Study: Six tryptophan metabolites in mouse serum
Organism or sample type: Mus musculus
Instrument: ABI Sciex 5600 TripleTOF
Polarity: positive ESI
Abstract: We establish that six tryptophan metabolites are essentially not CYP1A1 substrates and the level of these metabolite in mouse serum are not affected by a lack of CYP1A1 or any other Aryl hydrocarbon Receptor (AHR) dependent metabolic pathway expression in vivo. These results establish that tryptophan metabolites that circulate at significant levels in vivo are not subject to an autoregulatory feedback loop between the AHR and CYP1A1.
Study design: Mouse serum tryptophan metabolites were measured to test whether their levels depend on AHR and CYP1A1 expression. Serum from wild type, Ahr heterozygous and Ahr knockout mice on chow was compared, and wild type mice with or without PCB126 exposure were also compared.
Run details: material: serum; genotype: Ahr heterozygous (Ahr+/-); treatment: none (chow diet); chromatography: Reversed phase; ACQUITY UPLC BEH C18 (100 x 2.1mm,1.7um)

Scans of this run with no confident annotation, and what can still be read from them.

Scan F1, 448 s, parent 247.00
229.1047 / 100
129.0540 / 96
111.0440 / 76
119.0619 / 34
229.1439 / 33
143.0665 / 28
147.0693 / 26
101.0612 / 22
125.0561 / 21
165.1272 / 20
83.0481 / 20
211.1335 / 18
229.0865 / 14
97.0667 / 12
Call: Reads as inorganic or metal-containing ion. A better scan would help confirm this.

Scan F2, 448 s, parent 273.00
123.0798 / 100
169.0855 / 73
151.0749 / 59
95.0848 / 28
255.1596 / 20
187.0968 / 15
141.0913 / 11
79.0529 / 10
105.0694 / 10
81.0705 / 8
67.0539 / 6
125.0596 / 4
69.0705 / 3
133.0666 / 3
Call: By mass alone: 67.0539 C5H7+.

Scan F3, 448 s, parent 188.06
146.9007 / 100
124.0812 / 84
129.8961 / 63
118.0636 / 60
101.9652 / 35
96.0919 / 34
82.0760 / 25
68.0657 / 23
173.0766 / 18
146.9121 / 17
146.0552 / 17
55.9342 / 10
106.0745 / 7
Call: Reads as inorganic or metal-containing ion. A better scan would help confirm this.

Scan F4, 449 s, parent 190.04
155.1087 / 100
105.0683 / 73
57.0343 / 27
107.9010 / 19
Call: Reads as inorganic or metal-containing ion. A better scan would help confirm this.

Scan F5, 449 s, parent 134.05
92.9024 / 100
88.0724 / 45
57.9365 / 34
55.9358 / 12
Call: Reads as inorganic or metal-containing ion. A better scan would help confirm this.

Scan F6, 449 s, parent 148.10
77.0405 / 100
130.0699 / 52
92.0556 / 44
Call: Reads as inorganic or metal-containing ion. A better scan would help confirm this.

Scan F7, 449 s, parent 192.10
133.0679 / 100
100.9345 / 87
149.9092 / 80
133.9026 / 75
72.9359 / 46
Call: Reads as inorganic or metal-containing ion. A better scan would help confirm this.

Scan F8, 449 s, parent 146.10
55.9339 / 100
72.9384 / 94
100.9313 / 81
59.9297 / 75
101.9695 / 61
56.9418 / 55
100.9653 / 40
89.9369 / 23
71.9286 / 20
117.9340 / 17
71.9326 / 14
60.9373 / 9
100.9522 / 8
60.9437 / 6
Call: Reads as inorganic or metal-containing ion.

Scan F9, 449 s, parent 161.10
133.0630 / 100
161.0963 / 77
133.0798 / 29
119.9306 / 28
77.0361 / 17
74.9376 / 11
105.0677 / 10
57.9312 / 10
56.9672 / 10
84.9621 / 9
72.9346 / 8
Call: Reads as inorganic or metal-containing ion. A better scan would help confirm this.

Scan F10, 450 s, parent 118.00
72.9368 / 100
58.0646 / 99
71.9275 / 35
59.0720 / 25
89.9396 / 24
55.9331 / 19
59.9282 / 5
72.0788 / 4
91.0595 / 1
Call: Reads as inorganic or metal-containing ion.

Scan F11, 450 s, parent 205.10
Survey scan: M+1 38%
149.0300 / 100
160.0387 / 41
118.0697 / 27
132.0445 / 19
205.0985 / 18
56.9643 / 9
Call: Reads as inorganic or metal-containing ion. A better scan would help confirm this.

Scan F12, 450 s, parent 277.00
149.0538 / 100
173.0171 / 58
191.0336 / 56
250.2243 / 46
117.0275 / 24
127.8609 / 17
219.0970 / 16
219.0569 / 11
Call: Reads as inorganic or metal-containing ion. A better scan would help confirm this.

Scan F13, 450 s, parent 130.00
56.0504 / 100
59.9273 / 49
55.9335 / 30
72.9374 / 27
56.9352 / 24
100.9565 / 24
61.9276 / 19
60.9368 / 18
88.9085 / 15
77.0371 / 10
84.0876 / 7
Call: Reads as inorganic or metal-containing ion. A better scan would help confirm this.

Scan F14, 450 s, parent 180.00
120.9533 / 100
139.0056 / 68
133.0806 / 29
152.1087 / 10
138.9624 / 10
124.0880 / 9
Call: Likely calcium adduct ion: CaC6H8N2S+.

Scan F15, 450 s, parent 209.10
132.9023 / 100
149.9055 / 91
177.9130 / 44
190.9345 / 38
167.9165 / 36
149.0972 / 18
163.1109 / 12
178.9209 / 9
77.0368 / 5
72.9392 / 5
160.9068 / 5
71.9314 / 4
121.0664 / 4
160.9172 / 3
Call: Reads as inorganic or metal-containing ion.
